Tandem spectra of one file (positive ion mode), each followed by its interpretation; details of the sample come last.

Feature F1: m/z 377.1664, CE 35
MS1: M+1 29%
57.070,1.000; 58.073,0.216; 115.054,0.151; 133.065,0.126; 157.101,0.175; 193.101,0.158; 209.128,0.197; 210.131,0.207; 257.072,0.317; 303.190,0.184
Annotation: Tentative composition C24H26O2P+. This scan alone may not settle the call. Eluted at 0.9 min.

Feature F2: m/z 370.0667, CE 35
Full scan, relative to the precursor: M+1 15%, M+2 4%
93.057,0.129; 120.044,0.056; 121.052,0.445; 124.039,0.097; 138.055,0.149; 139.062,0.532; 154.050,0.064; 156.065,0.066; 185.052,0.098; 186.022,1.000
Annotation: [M+H]+ of C15H13F2N3O4S; best candidate, uncertain: COc1c(CS(=O)c2nc3ccc(OC(F)F)cc3[nH]2)[nH]ccc1=O. Class: Benzimidazoles. Eluted at 0.9 min.
Structure candidates for C15H13F2N3O4S [M+H]+, most likely first: COc1c(CS(=O)c2nc3ccc(OC(F)F)cc3[nH]2)[nH]ccc1=O (52%); COc1ccnc(CS(=O)c2nc3ccc(OC(F)F)cc3[nH]2)c1O (in silico) (4%); none of these (44%)
Peaks: 93.057 = C6H7N+•; 120.044 = C7H6NO+; 124.039 = C6H6NO2+; 185.052 = C8H7F2N2O+ loss of C7H7NO3S

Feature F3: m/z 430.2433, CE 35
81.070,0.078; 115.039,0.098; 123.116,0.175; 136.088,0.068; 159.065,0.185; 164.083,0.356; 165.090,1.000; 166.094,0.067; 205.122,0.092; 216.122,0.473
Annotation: [M+H]+ of C21H35NO8; best candidate, uncertain: COC(=O)CCC(=O)OCCN1C(C)(C)CC(OC(=O)CCC(=O)OC)CC1(C)C. This spectrum alone may not be enough to confirm it. The spectrum may be mixed. Eluted at 0.9 min.
Structure candidates for C21H35NO8 [M+H]+, most likely first: COC(=O)CCC(=O)OCCN1C(C)(C)CC(OC(=O)CCC(=O)OC)CC1(C)C (51%); none of these (49%)
Peaks: 81.070 = C6H9+; 115.039 = C5H7O3+; 123.116 = C9H15+; 159.065 = C7H11O4+; 164.083 = C10H12O2+•; 165.090 = C10H13O2+; 205.122 = C13H17O2+; 216.122 = C10H18NO4+

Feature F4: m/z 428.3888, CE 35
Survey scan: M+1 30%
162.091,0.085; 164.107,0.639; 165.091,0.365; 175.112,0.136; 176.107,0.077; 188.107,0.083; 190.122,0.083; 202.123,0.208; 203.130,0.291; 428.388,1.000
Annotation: Tentative composition C29H50NO+. Eluted at 0.9 min.
Structure candidates, most likely first: Cc1c(C)c2c(c(C)c1O)CC(N)C(C)(CCCC(C)CCCC(C)CCCC(C)C)O2 as [M+H-H2O]+ (15%); Cc1c(C)c2c(c(C)c1ON)CCC(C)(CCCC(C)CCCC(C)CCCC(C)C)O2 as [M+H-H2O]+ (9%); Cc1c(C)c2c(c(C)c1NO)CCC(C)(CCCC(C)CCCC(C)CCCC(C)C)O2 as [M+H-H2O]+ (6%); Cc1c(C)c2c(c(CN)c1O)CCC(C)(CCCC(C)CCCC(C)CCCC(C)C)O2 as [M+H-H2O]+ (6%); CC1=C(C)C2=NC(C)(CCCC(C)CCCC(C)CCCC(C)C)CCC2=C(C)C1=O as [M+H]+ (4%); none of these (60%)
Peaks: 162.091 = C10H12NO+; 164.107 = C10H14NO+; 175.112 = C12H15O+; 176.107 = C11H14NO+; 188.107 = C12H14NO+; 190.122 = C12H16NO+; 202.123 = C13H16NO+; 203.130 = C13H17NO+•; 428.388 = precursor

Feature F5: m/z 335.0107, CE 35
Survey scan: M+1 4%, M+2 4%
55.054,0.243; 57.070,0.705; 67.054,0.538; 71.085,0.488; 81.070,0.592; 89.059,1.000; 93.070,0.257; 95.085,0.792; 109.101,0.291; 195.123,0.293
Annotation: Low-mass fragments fit 109.101 C8H13+, 95.085 C7H11+, 93.070 C7H9+, 89.059 C4H9O2+, 81.070 C6H9+, 71.085 C5H11+, 67.054 C5H7+, 57.070 C4H9+, 55.054 C4H7+. No confident formula. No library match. Eluted at 0.7 min.

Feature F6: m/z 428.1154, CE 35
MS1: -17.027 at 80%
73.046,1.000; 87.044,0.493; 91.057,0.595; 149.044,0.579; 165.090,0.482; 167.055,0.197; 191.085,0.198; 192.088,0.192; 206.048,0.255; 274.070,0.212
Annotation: Low-mass fragments fit 165.090 C10H13O2+, 149.044 C5H9O5+, 87.044 C4H7O2+. No confident formula. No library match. Eluted at 0.9 min.

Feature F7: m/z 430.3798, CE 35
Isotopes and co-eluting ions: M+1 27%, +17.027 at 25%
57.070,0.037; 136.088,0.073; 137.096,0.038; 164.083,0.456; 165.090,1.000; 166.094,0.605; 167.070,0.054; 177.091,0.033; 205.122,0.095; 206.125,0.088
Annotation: Low-mass fragments fit 167.070 C9H11O3+, 165.090 C10H13O2+. No confident formula. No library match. Eluted at 0.9 min.

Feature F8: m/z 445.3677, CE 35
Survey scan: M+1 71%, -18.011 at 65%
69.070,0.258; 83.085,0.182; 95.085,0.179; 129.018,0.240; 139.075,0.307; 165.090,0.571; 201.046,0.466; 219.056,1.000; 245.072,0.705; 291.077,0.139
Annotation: Low-mass fragments fit 165.090 C10H13O2+, 139.075 C8H11O2+, 129.018 C5H5O4+, 95.085 C7H11+, 83.085 C6H11+, 69.070 C5H9+. No confident formula. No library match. Eluted at 0.9 min.

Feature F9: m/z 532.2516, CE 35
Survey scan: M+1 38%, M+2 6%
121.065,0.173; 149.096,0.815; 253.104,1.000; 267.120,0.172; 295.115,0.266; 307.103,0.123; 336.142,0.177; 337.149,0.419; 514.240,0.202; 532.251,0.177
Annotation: Mass differences fit H2O to 514.240. Low-mass fragments fit 149.096 C10H13O+, 121.065 C8H9O+. No confident formula. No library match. Eluted at 0.8 min.

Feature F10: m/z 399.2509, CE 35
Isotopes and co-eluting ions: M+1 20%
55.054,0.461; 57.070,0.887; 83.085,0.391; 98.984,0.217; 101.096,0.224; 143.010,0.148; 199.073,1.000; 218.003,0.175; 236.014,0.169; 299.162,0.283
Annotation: [M+H]+ of C18H39O7P; best candidate, uncertain: Tri(butoxyethyl)phosphate, CCCCOCCOP(=O)(OCCOCCCC)OCCOCCCC. Class: Organic phosphoric acids and derivatives. Eluted at 0.9 min.
Structure candidates for C18H39O7P [M+H]+, most likely first: Tri(butoxyethyl)phosphate, CCCCOCCOP(=O)(OCCOCCCC)OCCOCCCC (53%); none of these (47%)
Peaks: 55.054 = C4H7+; 57.070 = C4H9+; 83.085 = C6H11+; 98.984 = H4O4P+; 101.096 = C6H13O+; 143.010 = C2H8O5P+; 199.073 = C6H16O5P+

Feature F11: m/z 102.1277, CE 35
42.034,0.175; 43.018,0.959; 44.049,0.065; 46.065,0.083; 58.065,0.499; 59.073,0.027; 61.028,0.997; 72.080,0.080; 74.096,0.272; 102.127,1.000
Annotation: Composition C6H16N+; not identified further. Much of the strong signal is not assigned to this ion. Eluted at 0.7 min.

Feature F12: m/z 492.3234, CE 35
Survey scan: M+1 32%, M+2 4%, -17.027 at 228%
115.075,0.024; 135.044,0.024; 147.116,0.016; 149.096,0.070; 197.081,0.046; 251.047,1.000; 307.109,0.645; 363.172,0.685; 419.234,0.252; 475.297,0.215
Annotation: Likely bis(2,4-ditert-butylphenyl) hydrogen phosphate, CC(C)(C)c1ccc(OP(=O)(O)Oc2ccc(C(C)(C)C)cc2C(C)(C)C)c(C(C)(C)C)c1 (C28H43O4P, [M+NH4]+). Class: Organic phosphoric acids and derivatives. Eluted at 0.8 min.
Structure candidates for C28H43O4P [M+NH4]+, most likely first: bis(2,4-ditert-butylphenyl) hydrogen phosphate, CC(C)(C)c1ccc(OP(=O)(O)Oc2ccc(C(C)(C)C)cc2C(C)(C)C)c(C(C)(C)C)c1 (71%); none of these (29%)
Peaks: 149.096 = C10H13O+; 251.047 = C12H12O4P+; 363.172 = C20H28O4P+ loss of C8H19N; 419.234 = C24H36O4P+ loss of C4H11N; 475.297 = C28H44O4P+ loss of NH3

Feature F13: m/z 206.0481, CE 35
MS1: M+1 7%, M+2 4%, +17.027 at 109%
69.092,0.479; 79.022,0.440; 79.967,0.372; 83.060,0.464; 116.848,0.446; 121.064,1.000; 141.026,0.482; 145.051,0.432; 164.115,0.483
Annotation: Tentative composition C7H12NO4S+. Another ion of the same compound would help confirm this. Much of the strong signal is not assigned to this ion. Eluted at 0.9 min.

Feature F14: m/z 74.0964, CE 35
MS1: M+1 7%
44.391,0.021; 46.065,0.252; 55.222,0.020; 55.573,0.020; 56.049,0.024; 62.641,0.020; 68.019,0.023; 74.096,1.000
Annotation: Composition C4H12N+; not identified further. Class: Organonitrogen compounds. Possibly formed in the source. Eluted at 0.9 min.
Peaks: 46.065 = C2H8N+ loss of C2H4; 74.096 = precursor

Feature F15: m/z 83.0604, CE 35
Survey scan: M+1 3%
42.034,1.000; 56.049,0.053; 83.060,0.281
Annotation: Composition C4H7N2+; not identified further. Eluted at 0.8 min.
Peaks: 42.034 = C2H4N+ loss of C2H3N; 56.049 = C3H6N+ loss of HCN; 83.060 = precursor

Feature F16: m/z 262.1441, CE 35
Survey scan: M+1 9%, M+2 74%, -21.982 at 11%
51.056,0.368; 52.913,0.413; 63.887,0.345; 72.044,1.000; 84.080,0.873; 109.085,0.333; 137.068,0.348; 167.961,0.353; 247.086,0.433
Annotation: Tentative composition C15H20NO3+. This scan alone may not settle the call. Much of the strong signal is not assigned to this ion. Eluted at 0.8 min.

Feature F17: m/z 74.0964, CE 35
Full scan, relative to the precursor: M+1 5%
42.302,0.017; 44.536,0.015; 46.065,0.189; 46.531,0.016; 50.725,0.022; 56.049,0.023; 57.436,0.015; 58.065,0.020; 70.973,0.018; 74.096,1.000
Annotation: Composition C4H12N+; not identified further. Class: Organonitrogen compounds. Possibly formed in the source. Eluted at 0.7 min.
Peaks: 46.065 = C2H8N+ loss of C2H4; 58.065 = C3H8N+ loss of CH4; 74.096 = precursor

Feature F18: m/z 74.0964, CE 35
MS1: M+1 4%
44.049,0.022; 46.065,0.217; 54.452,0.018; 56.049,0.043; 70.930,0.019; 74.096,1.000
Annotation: Composition C4H12N+; not identified further. Class: Organonitrogen compounds. Possibly formed in the source. Eluted at 0.8 min.
Peaks: 44.049 = C2H6N+ loss of C2H6; 46.065 = C2H8N+ loss of C2H4; 74.096 = precursor

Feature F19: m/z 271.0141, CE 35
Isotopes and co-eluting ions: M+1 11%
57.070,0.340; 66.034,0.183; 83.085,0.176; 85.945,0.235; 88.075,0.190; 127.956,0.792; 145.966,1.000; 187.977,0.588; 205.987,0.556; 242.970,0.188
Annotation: Likely inorganic or metal-containing ion. Eluted at 0.7 min.

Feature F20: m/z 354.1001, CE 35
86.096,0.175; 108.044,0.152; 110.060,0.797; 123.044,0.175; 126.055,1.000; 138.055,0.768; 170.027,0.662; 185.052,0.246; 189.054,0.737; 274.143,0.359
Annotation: C16H20NO6S+; most likely C16H19NO6S as [M+H]+. No structure assigned. This scan alone may not settle the call. The spectrum may be mixed. Eluted at 0.8 min.
Structure candidates for C16H19NO6S [M+H]+, most likely first: O=C(C=CC=Cc1ccc(O)c(OS(=O)(=O)O)c1)N1CCCCC1 (in silico) (8%); O=C(C=CC=Cc1ccc(OS(=O)(=O)O)c(O)c1)N1CCCCC1 (in silico) (6%); none of these (86%)
Peaks: 86.096 = C5H12N+; 108.044 = C6H6NO+; 110.060 = C6H8NO+; 123.044 = C7H7O2+; 126.055 = C6H8NO2+; 138.055 = C7H8NO2+; 170.027 = C7H8NO2S+ loss of C9H12O4; 189.054 = C11H9O3+ loss of C5H11NO3S; 274.143 = C16H20NO3+ loss of SO3

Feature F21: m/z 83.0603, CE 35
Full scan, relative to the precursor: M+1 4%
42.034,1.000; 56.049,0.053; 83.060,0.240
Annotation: Composition C4H7N2+; not identified further. Eluted at 0.9 min.
Peaks: 42.034 = C2H4N+ loss of C2H3N; 56.049 = C3H6N+ loss of HCN; 83.060 = precursor

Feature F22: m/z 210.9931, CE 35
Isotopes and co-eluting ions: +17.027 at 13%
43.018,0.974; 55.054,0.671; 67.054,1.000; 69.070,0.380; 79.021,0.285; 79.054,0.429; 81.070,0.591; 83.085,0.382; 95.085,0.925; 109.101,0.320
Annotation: No confident formula. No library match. Eluted at 0.8 min.

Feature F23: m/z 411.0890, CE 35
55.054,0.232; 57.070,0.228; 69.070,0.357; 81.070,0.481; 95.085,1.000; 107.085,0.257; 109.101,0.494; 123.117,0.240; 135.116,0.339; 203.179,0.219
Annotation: Low-mass fragments fit 135.116 C10H15+, 123.117 C9H15+, 109.101 C8H13+, 107.085 C8H11+, 95.085 C7H11+, 81.070 C6H9+, 69.070 C5H9+, 57.070 C4H9+, 55.054 C4H7+. Candidate ion formulas, none certain: C16H20NaO11+ (83% of fragment height); C25H16ClN2O2+ (83% of fragment height). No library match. The spectrum may be mixed. Eluted at 0.9 min.

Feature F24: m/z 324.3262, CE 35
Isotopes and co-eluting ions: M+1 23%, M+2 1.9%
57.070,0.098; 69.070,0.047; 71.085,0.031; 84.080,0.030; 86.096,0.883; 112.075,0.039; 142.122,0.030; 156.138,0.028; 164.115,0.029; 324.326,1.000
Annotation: [M+H]+ of C21H41NO; a weak lead is 1-piperidin-1-ylhexadecan-1-one, CCCCCCCCCCCCCCCC(=O)N1CCCCC1 or something close to it. Class: Piperidines. Eluted at 0.9 min.
Structure candidates for C21H41NO [M+H]+, most likely first: 1-piperidin-1-ylhexadecan-1-one, CCCCCCCCCCCCCCCC(=O)N1CCCCC1 (56%); none of these (44%)
Peaks: 57.070 = C4H9+; 69.070 = C5H9+; 86.096 = C5H12N+; 112.075 = C6H10NO+; 324.326 = precursor

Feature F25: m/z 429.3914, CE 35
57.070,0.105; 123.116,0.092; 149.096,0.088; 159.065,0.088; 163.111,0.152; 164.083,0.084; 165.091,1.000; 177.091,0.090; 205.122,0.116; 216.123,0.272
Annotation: Low-mass fragments fit 165.091 C10H13O2+, 163.111 C11H15O+, 159.065 C7H11O4+, 149.096 C10H13O+, 123.116 C9H15+, 57.070 C4H9+. No confident formula. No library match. The spectrum may be mixed. Eluted at 0.9 min.

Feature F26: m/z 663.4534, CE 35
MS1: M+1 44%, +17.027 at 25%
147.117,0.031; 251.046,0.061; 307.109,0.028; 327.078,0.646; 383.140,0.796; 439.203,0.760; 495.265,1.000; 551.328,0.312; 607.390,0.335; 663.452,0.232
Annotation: Likely Tris(2,4-di-tert-butylphenyl)phosphate, CC(C)(C)c1ccc(OP(=O)(Oc2ccc(C(C)(C)C)cc2C(C)(C)C)Oc2ccc(C(C)(C)C)cc2C(C)(C)C)c(C(C)(C)C)c1 or a close isomer (C42H63O4P, [M+H]+). Class: Organic phosphoric acids and derivatives. Eluted at 0.9 min.
Structure candidates for C42H63O4P [M+H]+, most likely first: Tris(2,4-di-tert-butylphenyl)phosphate, CC(C)(C)c1ccc(OP(=O)(Oc2ccc(C(C)(C)C)cc2C(C)(C)C)Oc2ccc(C(C)(C)C)cc2C(C)(C)C)c(C(C)(C)C)c1 (31%); tris(3,5-ditert-butylphenyl) phosphate, CC(C)(C)c1cc(OP(=O)(Oc2cc(C(C)(C)C)cc(C(C)(C)C)c2)Oc2cc(C(C)(C)C)cc(C(C)(C)C)c2)cc(C(C)(C)C)c1 (5%); tris[2-(2,4,4-trimethylpentan-2-yl)phenyl] phosphate, CC(C)(C)CC(C)(C)c1ccccc1OP(=O)(Oc1ccccc1C(C)(C)CC(C)(C)C)Oc1ccccc1C(C)(C)CC(C)(C)C (5%); none of these (59%)
Peaks: 251.046 = C12H12O4P+; 327.078 = C18H16O4P+; 383.140 = C22H24O4P+; 439.203 = C26H32O4P+; 495.265 = C30H40O4P+ loss of C12H24; 551.328 = C34H48O4P+ loss of C8H16; 607.390 = C38H56O4P+ loss of C4H8; 663.452 = precursor

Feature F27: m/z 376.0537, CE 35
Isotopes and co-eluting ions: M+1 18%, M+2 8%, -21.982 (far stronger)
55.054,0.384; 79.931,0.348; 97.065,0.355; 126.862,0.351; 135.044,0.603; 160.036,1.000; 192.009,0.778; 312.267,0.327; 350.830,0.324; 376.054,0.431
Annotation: Likely 4'-O-Demethyl pantoprazole sulfide, COc1c(CSc2nc3ccc(OC(F)F)cc3[nH]2)[nH]ccc1=O (C15H13F2N3O3S, [M+Na]+). Another ion of the same compound would help confirm this. Eluted at 0.8 min.
Peaks: 55.054 = C4H7+; 97.065 = C6H9O+; 135.044 = C8H7O2+; 160.036 = C7H7NNaO2+; 376.054 = precursor

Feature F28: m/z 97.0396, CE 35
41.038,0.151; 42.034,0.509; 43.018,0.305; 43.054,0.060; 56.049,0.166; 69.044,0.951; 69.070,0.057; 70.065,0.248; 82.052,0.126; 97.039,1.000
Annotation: C4H5N2O+; most likely C4H4N2O as [M+H]+. No structure assigned. The spectrum may be mixed. Eluted at 0.7 min.
Structure candidates for C4H4N2O [M+H]+, most likely first: 1H-imidazole-5-carbaldehyde, O=Cc1cnc[nH]1 (9%); Pyrimidone, Oc1ncccn1 (3%); none of these (88%)
Peaks: 41.038 = C3H5+ loss of CN2O; 42.034 = C2H4N+ loss of C2HNO; 43.018 = C2H3O+ loss of C2H2N2; 69.044 = C3H5N2+ loss of CO; 97.039 = precursor

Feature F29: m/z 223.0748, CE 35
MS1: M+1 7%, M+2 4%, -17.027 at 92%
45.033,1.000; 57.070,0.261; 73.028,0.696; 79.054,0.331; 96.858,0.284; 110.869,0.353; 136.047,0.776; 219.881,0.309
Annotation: C7H15N2O4S+; most likely C7H14N2O4S as [M+H]+. No structure assigned. This scan alone may not settle the call. Eluted at 0.9 min.
Peaks: 45.033 = C2H5O+ loss of C5H10N2O3S; 57.070 = C4H9+ loss of C3H6N2O4S; 73.028 = C3H5O2+ loss of C4H10N2O2S; 79.054 = C6H7+ loss of CH8N2O4S

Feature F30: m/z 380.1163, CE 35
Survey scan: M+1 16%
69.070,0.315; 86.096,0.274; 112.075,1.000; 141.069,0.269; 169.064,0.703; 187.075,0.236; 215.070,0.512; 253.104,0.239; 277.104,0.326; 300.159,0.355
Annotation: Tentative composition C18H22NO6S+. Eluted at 0.8 min.
Structure candidates for C18H21NO6S [M+H]+, most likely first: O=C(C=CC=CC=Cc1ccc(OS(=O)(=O)O)c(O)c1)N1CCCCC1 (in silico) (5%); O=C(C=CC=CC=Cc1ccc(O)c(OS(=O)(=O)O)c1)N1CCCCC1 (in silico) (5%); none of these (90%)
Peaks: 69.070 = C5H9+; 86.096 = C5H12N+; 112.075 = C6H10NO+; 141.069 = C11H9+; 169.064 = C12H9O+; 187.075 = C12H11O2+ loss of C6H11NO4S; 215.070 = C13H11O3+ loss of C5H11NO3S; 253.104 = C17H17S+ loss of CH5NO6; 300.159 = C18H22NO3+ loss of SO3

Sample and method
Organism: Homo sapiens
MS platform: Thermo Orbitrap Fusion Lumos Tribrid
Material: bone marrow serum
Method: HILIC positive
Treatment: CD19 CAR T cell therapy
Clinical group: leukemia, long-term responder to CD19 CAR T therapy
Time: day 28 after CAR T infusion
Run details: outcome: Long-term responders
Data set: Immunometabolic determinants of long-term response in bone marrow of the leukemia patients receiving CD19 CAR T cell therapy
